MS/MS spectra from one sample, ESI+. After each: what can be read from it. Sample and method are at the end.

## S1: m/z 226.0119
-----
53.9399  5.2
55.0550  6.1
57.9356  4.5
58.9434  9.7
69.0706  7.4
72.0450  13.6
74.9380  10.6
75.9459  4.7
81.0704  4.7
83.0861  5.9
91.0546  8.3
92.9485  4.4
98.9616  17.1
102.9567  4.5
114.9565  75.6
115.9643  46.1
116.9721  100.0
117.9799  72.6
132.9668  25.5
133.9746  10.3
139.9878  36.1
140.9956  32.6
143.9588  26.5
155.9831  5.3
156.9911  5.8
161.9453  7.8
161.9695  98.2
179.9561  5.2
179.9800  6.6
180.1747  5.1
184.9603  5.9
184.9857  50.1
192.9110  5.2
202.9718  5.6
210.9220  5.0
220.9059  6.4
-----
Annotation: Reads as inorganic or metal-containing ion. Estimated probability 0.80. RT = 405 s

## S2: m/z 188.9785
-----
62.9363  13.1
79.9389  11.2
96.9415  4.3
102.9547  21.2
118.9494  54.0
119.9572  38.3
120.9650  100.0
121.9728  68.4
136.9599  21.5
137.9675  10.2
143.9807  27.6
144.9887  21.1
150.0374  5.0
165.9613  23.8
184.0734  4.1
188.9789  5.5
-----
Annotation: Reads as inorganic or metal-containing ion. Estimated probability 0.80. RT = 406 s

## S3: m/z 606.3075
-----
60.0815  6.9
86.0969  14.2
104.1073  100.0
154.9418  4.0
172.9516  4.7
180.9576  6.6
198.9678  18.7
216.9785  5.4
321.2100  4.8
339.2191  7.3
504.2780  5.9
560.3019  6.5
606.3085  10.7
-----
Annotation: Formula candidates: C30H49NNaO8S+, score 0.53. The first would be C30H49NO8S as [M+Na]+. Assuming C30H49NNaO8S+: main product ions: 560.3019 C29H47NNaO6S+, 321.2100 C16H33O4S+, 216.9785 C5H6NaO6S+, 198.9678 C5H4NaO5S+, 172.9516 C3H2NaO5S+, 154.9418 C3NaO4S+, 104.1073 C5H14NO+, 86.0969 C5H12N+, 60.0815 C3H10N+. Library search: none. RT = 406 s

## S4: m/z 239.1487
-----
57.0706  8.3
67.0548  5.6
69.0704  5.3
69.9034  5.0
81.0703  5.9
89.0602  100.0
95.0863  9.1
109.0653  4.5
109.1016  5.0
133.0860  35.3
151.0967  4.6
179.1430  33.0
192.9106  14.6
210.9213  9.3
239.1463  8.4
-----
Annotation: [M+H]+ of C10H22O6, probably pentaethylene glycol, OCCOCCOCCOCCOCCO. Class: Organooxygen compounds. Estimated probability 0.86. RT = 407 s.
Ranked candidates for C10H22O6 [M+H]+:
- pentaethylene glycol, OCCOCCOCCOCCOCCO, p=86%
- not listed, p=14%
Peak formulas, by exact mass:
- 57.0706 = C4H9+ (loss of C6H14O6)
- 67.0548 = C5H7+ (loss of C5H16O6)
- 69.0704 = C5H9+ (loss of C5H14O6)
- 81.0703 = C6H9+ (loss of C4H14O6)
- 89.0602 = C4H9O2+ (piece *CCOCCO)
- 95.0863 = C7H11+ (loss of C3H12O6)
- 109.0653 = C7H9O+ (loss of C3H14O5)
- 109.1016 = C8H13+ (loss of C2H10O6)
- 133.0860 = C6H13O3+ (piece *CCOCCOCCO)
- 151.0967 = C6H15O4+ (piece *OCCOCCOCCO)

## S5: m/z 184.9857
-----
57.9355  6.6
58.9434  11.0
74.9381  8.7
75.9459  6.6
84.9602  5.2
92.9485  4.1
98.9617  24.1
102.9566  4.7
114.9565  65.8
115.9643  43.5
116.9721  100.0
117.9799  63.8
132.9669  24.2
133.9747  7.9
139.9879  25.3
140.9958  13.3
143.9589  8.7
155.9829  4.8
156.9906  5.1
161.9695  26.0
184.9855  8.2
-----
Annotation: Reads as inorganic or metal-containing ion. Estimated probability 0.80. RT = 410 s

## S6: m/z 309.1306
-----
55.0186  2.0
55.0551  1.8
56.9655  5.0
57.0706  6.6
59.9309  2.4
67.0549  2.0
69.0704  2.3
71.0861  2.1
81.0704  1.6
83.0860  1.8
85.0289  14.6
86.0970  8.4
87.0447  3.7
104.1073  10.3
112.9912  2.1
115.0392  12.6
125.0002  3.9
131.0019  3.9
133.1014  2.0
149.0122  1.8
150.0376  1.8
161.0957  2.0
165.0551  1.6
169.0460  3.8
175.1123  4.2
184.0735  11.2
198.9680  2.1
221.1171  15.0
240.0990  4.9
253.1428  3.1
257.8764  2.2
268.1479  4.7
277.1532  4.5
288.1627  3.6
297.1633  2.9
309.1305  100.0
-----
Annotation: By mass alone: 133.1014 C10H13+, 115.0392 C5H7O3+, 104.1073 C5H14NO+, 87.0447 C4H7O2+, 86.0970 C5H12N+, 85.0289 C4H5O2+, 83.0860 C6H11+, 81.0704 C6H9+, 71.0861 C5H11+, 69.0704 C5H9+, 67.0549 C5H7+, 57.0706 C4H9+, 55.0551 C4H7+, 55.0186 C3H3O+. No formula scored well. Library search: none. RT = 410 s

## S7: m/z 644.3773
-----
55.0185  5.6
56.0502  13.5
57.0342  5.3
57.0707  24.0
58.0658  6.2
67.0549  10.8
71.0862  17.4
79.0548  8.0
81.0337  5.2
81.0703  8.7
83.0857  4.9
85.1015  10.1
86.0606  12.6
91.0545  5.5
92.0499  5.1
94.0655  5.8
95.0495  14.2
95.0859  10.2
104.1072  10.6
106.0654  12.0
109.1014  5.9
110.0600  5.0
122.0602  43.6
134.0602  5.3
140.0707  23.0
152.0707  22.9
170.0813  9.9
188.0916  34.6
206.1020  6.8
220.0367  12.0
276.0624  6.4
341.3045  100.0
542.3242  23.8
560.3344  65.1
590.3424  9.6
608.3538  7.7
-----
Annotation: Ion C29H59NO12P+, likely [M+H]+ of C29H58NO12P; structure open. Class: Glycerophospholipids. Estimated probability 0.84. RT = 412 s.
Ranked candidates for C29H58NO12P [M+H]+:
- CCCCCCCCCCCCCCCCCC(=O)OCC(O)COP(=O)(O)OCCNCC1(O)OCC(O)C(O)C1O, p=30%
- CCCCCCCCCCCCCCCCCC(=O)OC(CO)COP(=O)(O)OCCNCC1(O)OCC(O)C(O)C1O, p=19%
- not listed, p=51%
Peak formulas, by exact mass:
- 55.0185 = C3H3O+
- 56.0502 = C3H6N+
- 57.0342 = C3H5O+
- 57.0707 = C4H9+
- 58.0658 = C3H8N+
- 67.0549 = C5H7+
- 71.0862 = C5H11+
- 79.0548 = C6H7+
- 81.0337 = C5H5O+
- 81.0703 = C6H9+
- 83.0857 = C6H11+
- 85.1015 = C6H13+
- 86.0606 = C4H8NO+
- 91.0545 = C7H7+
- 92.0499 = C6H6N+
- 94.0655 = C6H8N+
- 95.0495 = C6H7O+
- 95.0859 = C7H11+
- 104.1072 = C5H14NO+
- 106.0654 = C7H8N+
- 109.1014 = C8H13+
- 110.0600 = C6H8NO+
- 122.0602 = C7H8NO+
- 134.0602 = C8H8NO+
- 140.0707 = C7H10NO2+
- 152.0707 = C8H10NO2+
- 170.0813 = C8H12NO3+
- 188.0916 = C8H14NO4+
- 206.1020 = C8H16NO5+
- 220.0367 = C7H11NO5P+
- 341.3045 = C21H41O3+
- 542.3242 = C28H49NO7P+ (loss of CH10O5)
- 560.3344 = C28H51NO8P+ (loss of CH8O4)

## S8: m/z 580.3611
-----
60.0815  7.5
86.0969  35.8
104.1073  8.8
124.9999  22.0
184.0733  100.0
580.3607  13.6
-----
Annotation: Ion C28H55NO9P+, likely [M+H]+ of C28H54NO9P; structure open. Class: Glycerophospholipids. Estimated probability 0.94. RT = 412 s.
Peak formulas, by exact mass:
- 60.0815 = C3H10N+
- 86.0969 = C5H12N+
- 104.1073 = C5H14NO+
- 124.9999 = C2H6O4P+
- 184.0733 = C5H15NO4P+
- 580.3607 = precursor

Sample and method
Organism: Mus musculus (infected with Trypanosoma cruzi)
Instrument: Q Exactive
Study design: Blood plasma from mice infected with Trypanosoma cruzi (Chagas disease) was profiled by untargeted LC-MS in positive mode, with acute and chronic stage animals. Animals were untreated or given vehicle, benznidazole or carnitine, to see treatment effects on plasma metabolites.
Sample: health: chronic Chagas disease; latitude and longitude as deposited: 35.19 N, 97.44 W; extract: methanol (100%); treatment: untreated; material: blood plasma; method: polar C18, positive mode, Q Exactive
Dataset: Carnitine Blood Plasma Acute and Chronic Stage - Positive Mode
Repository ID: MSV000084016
